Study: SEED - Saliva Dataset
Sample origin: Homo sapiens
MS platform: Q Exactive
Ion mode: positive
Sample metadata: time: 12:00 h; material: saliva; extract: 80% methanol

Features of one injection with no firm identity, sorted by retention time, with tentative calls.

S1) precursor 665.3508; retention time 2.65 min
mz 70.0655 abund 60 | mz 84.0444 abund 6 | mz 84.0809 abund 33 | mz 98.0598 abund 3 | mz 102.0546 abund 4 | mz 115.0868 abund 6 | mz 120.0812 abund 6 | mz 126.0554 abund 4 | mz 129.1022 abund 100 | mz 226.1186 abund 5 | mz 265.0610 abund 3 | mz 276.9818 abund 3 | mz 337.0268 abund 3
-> Tentative composition C31H49N6O10+. Another ion of the same compound would help confirm this.

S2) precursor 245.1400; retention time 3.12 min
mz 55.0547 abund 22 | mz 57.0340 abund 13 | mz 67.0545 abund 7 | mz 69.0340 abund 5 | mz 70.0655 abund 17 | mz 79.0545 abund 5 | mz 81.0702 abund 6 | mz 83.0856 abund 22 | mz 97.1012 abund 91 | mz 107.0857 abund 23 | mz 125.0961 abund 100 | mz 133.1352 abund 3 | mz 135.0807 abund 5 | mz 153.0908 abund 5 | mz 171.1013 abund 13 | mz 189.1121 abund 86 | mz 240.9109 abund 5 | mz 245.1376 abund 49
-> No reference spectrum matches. No confident formula. Small ions: 125.0961 C8H13O+, 107.0857 C8H11+, 97.1012 C7H13+.

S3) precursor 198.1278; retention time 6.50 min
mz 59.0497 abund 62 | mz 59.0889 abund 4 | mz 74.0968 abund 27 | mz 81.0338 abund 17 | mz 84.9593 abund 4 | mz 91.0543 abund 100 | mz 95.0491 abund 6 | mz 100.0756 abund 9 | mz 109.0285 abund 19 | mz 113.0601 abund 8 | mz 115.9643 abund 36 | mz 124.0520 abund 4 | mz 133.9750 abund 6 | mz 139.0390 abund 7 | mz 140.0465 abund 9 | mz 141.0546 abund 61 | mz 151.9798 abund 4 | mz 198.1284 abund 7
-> Composition C14H16N+; not identified further. A better scan would help confirm this. Some main peaks are unassigned, so the spectrum may be mixed.

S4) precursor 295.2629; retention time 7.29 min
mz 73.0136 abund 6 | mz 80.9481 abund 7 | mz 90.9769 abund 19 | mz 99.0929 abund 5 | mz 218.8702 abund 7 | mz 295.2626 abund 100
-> Tentative composition C19H35O2+.
